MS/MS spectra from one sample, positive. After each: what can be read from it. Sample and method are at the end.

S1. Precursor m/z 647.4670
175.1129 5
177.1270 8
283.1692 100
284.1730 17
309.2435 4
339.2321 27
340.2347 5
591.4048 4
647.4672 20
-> Best ion formula, uncertain: C42H63O5+. Likely class: Benzene and substituted derivatives. RT 1113 s.
Assigned peaks: 647.4672 precursor; 591.4048 C38H55O5+ loss of C4H8; 339.2321 C23H31O2+; 283.1692 C19H23O2+; 177.1270 C12H17O+

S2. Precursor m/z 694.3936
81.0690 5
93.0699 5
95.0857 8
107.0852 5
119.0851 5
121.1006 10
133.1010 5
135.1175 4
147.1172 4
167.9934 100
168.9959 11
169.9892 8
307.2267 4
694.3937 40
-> Fragments with one fitting formula: 133.1010 C10H13+, 121.1006 C9H13+, 107.0852 C8H11+, 95.0857 C7H11+. Formula: undetermined. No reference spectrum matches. RT 1113 s.

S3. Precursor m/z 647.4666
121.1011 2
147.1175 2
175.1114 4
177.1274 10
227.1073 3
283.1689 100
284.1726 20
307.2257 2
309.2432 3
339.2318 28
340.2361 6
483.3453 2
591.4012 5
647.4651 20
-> Best ion formula, uncertain: C42H63O5+. Likely class: Benzene and substituted derivatives. RT 1114 s.
Assigned peaks: 647.4651 precursor; 591.4012 C38H55O5+ loss of C4H8; 339.2318 C23H31O2+; 283.1689 C19H23O2+; 177.1274 C12H17O+

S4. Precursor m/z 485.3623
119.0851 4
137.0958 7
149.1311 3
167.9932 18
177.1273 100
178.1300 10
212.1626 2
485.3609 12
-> Ranked ion formulas (unconfirmed): C31H49O4+ (58% of fragment height). The first would be C31H48O4 as [M+H]+. If C31H49O4+: main product ions: 177.1273 C12H17O+, 137.0958 C9H13O+, 119.0851 C9H11+. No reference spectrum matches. RT 1118 s.

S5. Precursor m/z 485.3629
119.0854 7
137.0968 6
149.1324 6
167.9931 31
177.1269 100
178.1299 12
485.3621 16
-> Fragments with one fitting formula: 149.1324 C11H17+, 119.0854 C9H11+. Formula: undetermined. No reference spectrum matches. RT 1119 s.

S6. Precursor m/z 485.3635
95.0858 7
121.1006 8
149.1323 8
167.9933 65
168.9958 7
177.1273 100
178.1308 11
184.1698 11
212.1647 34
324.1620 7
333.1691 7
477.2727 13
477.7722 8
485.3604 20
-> Fragments with one fitting formula: 149.1323 C11H17+, 121.1006 C9H13+, 95.0858 C7H11+. Formula: undetermined. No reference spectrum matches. RT 1123 s.

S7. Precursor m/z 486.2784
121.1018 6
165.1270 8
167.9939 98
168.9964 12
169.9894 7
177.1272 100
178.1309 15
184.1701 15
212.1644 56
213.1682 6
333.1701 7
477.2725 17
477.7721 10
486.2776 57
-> Fragments with one fitting formula: 165.1270 C11H17O+. Formula: undetermined. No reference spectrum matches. RT 1124 s.

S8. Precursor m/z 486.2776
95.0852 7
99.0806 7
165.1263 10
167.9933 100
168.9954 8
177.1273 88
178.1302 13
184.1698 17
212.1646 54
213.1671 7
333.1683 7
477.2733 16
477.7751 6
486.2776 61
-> Fragments with one fitting formula: 99.0806 C6H11O+, 95.0852 C7H11+. Formula: undetermined. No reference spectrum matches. RT 1125 s.

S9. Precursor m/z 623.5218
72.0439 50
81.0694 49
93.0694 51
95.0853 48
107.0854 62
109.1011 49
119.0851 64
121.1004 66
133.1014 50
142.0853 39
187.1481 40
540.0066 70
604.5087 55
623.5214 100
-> Fragments with one fitting formula: 133.1014 C10H13+, 121.1004 C9H13+, 119.0851 C9H11+, 109.1011 C8H13+, 107.0854 C8H11+, 95.0853 C7H11+, 93.0694 C7H9+, 81.0694 C6H9+, 72.0439 C3H6NO+. Formula: undetermined. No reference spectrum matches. RT 1132 s.

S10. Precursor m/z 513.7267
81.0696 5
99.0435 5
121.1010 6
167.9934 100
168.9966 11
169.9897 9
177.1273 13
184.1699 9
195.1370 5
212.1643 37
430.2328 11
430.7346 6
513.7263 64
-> Fragments with one fitting formula: 121.1010 C9H13+, 99.0435 C5H7O2+, 81.0696 C6H9+. Formula: undetermined. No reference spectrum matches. RT 1133 s.

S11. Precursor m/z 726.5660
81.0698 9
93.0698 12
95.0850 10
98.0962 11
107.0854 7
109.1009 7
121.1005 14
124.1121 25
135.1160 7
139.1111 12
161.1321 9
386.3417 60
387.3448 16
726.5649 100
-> Best ion formula, uncertain: C45H76NO6+. RT 1133 s.
Assigned peaks: 726.5649 precursor; 386.3417 C26H44NO+; 161.1321 C12H17+; 139.1111 C9H15O+; 135.1160 C10H15+; 124.1121 C8H14N+; 121.1005 C9H13+; 109.1009 C8H13+; 107.0854 C8H11+; 98.0962 C6H12N+; 95.0850 C7H11+; 93.0698 C7H9+; 81.0698 C6H9+

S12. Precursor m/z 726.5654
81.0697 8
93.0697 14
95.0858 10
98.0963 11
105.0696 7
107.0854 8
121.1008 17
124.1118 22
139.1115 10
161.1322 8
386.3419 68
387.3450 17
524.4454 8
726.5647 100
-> Best ion formula, uncertain: C45H76NO6+. RT 1135 s.
Assigned peaks: 726.5647 precursor; 524.4454 C35H58NO2+; 386.3419 C26H44NO+; 161.1322 C12H17+; 139.1115 C9H15O+; 124.1118 C8H14N+; 121.1008 C9H13+; 107.0854 C8H11+; 105.0696 C8H9+; 98.0963 C6H12N+; 95.0858 C7H11+; 93.0697 C7H9+; 81.0697 C6H9+

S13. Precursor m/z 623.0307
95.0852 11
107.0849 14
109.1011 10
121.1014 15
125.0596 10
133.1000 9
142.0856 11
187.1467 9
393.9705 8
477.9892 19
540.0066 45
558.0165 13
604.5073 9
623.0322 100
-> Fragments with one fitting formula: 142.0856 C7H12NO2+, 125.0596 C7H9O2+, 121.1014 C9H13+, 109.1011 C8H13+, 107.0849 C8H11+, 95.0852 C7H11+. Formula: undetermined. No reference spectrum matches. RT 1136 s.

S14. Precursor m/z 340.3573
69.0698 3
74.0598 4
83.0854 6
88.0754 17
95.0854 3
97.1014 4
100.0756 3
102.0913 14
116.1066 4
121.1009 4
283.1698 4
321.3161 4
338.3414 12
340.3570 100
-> [M+H]+ of C22H45NO; a weak lead is Docosanamide, CCCCCCCCCCCCCCCCCCCCCC(N)=O or something close to it. Likely class: Fatty Acyls. RT 1145 s.
Structure candidates for C22H45NO [M+H]+, most likely first: Docosanamide, CCCCCCCCCCCCCCCCCCCCCC(N)=O, p=0.70; none of these, p=0.30
Assigned peaks: 340.3570 precursor; 121.1009 C9H13+; 116.1066 C6H14NO+; 102.0913 C5H12NO+; 100.0756 C5H10NO+; 97.1014 C7H13+; 95.0854 C7H11+; 88.0754 C4H10NO+; 83.0854 C6H11+; 74.0598 C3H8NO+; 69.0698 C5H9+

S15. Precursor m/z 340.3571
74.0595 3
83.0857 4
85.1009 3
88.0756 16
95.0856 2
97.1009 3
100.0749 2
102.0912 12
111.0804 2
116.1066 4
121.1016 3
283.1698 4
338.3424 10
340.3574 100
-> [M+H]+ of C22H45NO; probably Docosanamide, CCCCCCCCCCCCCCCCCCCCCC(N)=O or a near isomer. Likely class: Fatty Acyls. RT 1147 s.
Structure candidates for C22H45NO [M+H]+, most likely first: Docosanamide, CCCCCCCCCCCCCCCCCCCCCC(N)=O, p=0.70; none of these, p=0.30
Assigned peaks: 340.3574 precursor; 121.1016 C9H13+; 116.1066 C6H14NO+; 111.0804 C7H11O+; 102.0912 C5H12NO+; 100.0749 C5H10NO+; 97.1009 C7H13+; 95.0856 C7H11+; 88.0756 C4H10NO+; 85.1009 C6H13+; 83.0857 C6H11+; 74.0595 C3H8NO+

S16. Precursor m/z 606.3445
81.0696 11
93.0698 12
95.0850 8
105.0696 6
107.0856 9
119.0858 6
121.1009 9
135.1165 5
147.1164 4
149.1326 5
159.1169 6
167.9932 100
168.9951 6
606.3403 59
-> Fragments with one fitting formula: 159.1169 C12H15+, 135.1165 C10H15+, 121.1009 C9H13+, 119.0858 C9H11+, 107.0856 C8H11+, 105.0696 C8H9+, 95.0850 C7H11+, 93.0698 C7H9+, 81.0696 C6H9+. Formula: undetermined. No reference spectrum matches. RT 1153 s.

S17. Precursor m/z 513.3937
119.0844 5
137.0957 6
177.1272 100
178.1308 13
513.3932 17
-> Best ion formula, uncertain: C33H53O4+. RT 1153 s.
Assigned peaks: 513.3932 precursor; 177.1272 C12H17O+; 137.0957 C9H13O+; 119.0844 C9H11+

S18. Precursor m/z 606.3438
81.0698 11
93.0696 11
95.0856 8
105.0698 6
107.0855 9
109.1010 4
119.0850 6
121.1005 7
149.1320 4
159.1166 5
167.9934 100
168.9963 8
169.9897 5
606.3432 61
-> Fragments with one fitting formula: 121.1005 C9H13+, 119.0850 C9H11+, 107.0855 C8H11+, 105.0698 C8H9+, 95.0856 C7H11+, 93.0696 C7H9+, 81.0698 C6H9+. Formula: undetermined. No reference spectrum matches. RT 1154 s.

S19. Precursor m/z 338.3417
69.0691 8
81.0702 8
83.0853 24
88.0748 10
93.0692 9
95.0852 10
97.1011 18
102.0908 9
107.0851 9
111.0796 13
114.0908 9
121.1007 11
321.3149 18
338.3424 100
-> Tentatively the lipid FA 22:1 amide (C22H43NO, [M+H]+). RT 1155 s.
Assigned peaks: 338.3424 precursor; 321.3149 C22H41O+ loss of NH3; 121.1007 C9H13+; 114.0908 C6H12NO+; 111.0796 C7H11O+; 107.0851 C8H11+; 102.0908 C5H12NO+; 97.1011 C7H13+; 95.0852 C7H11+; 93.0692 C7H9+; 88.0748 C4H10NO+; 83.0853 C6H11+; 81.0702 C6H9+; 69.0691 C5H9+

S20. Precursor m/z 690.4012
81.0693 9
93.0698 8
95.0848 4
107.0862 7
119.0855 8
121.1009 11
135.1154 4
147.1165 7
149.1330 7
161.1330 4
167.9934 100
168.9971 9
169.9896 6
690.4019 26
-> Fragments with one fitting formula: 147.1165 C11H15+, 121.1009 C9H13+, 119.0855 C9H11+, 93.0698 C7H9+, 81.0693 C6H9+. Formula: undetermined. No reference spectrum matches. RT 1168 s.

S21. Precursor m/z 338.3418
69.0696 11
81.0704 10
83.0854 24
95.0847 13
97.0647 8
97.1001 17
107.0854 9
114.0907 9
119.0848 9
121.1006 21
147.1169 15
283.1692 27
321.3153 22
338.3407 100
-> The ion is C22H44NO+. Likely class: Fatty Acyls. RT 1170 s.
Assigned peaks: 338.3407 precursor; 321.3153 C22H41O+ loss of NH3; 147.1169 C11H15+; 121.1006 C9H13+; 119.0848 C9H11+; 114.0907 C6H12NO+; 107.0854 C8H11+; 97.1001 C7H13+; 97.0647 C6H9O+; 95.0847 C7H11+; 83.0854 C6H11+; 81.0704 C6H9+; 69.0696 C5H9+

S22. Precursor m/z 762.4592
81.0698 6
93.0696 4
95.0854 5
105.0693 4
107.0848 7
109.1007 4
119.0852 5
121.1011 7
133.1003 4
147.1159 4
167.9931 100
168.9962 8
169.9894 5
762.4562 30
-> Fragments with one fitting formula: 121.1011 C9H13+, 107.0848 C8H11+, 81.0698 C6H9+. Formula: undetermined. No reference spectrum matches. RT 1174 s.

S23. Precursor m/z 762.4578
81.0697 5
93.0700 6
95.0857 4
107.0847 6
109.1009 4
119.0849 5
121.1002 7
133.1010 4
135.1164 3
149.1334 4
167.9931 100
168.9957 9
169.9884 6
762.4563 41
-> Fragments with one fitting formula: 119.0849 C9H11+, 107.0847 C8H11+, 93.0700 C7H9+. Formula: undetermined. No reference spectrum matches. RT 1176 s.

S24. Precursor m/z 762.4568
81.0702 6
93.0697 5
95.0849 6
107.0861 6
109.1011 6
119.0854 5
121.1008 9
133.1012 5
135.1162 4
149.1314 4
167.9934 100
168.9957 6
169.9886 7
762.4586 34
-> Fragments with one fitting formula: 121.1008 C9H13+, 119.0854 C9H11+, 109.1011 C8H13+, 95.0849 C7H11+, 81.0702 C6H9+. Formula: undetermined. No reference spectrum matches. RT 1183 s.

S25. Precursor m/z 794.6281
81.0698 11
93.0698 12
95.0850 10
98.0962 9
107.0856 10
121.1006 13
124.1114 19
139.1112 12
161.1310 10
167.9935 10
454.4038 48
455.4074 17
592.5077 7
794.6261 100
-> Fragments with one fitting formula: 139.1112 C9H15O+, 124.1114 C8H14N+, 121.1006 C9H13+, 107.0856 C8H11+, 98.0962 C6H12N+, 95.0850 C7H11+, 93.0698 C7H9+, 81.0698 C6H9+. Formula: undetermined. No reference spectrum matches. RT 1202 s.

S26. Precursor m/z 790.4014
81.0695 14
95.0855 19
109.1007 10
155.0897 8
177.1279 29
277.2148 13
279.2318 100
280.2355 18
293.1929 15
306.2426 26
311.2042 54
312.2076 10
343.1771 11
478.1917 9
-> Fragments with one fitting formula: 109.1007 C8H13+, 95.0855 C7H11+, 81.0695 C6H9+. Formula: undetermined. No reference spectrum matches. RT 1221 s.

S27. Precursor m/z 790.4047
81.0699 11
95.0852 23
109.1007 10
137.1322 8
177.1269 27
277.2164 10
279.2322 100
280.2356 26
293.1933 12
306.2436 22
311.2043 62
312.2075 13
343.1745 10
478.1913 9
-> Fragments with one fitting formula: 137.1322 C10H17+, 109.1007 C8H13+, 95.0852 C7H11+, 81.0699 C6H9+. Formula: undetermined. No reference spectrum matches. RT 1223 s.

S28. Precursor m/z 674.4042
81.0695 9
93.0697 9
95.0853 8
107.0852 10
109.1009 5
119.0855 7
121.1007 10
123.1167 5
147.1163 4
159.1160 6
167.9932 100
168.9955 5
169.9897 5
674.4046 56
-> Fragments with one fitting formula: 159.1160 C12H15+, 121.1007 C9H13+, 119.0855 C9H11+, 107.0852 C8H11+, 95.0853 C7H11+, 93.0697 C7H9+, 81.0695 C6H9+. Formula: undetermined. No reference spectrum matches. RT 1228 s.

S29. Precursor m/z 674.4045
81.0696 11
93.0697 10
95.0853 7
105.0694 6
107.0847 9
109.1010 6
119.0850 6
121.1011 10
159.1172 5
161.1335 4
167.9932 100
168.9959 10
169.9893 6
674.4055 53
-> Fragments with one fitting formula: 121.1011 C9H13+, 119.0850 C9H11+, 109.1010 C8H13+, 107.0847 C8H11+, 105.0694 C8H9+, 95.0853 C7H11+, 93.0697 C7H9+, 81.0696 C6H9+. Formula: undetermined. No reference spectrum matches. RT 1229 s.

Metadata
Source: Burkholderia cenocepacia
Instrument: impact II
Run details: extract: C18 SPE; medium: M9 minimal medium; method: positive mode, impact II; strain: J2315
Dataset: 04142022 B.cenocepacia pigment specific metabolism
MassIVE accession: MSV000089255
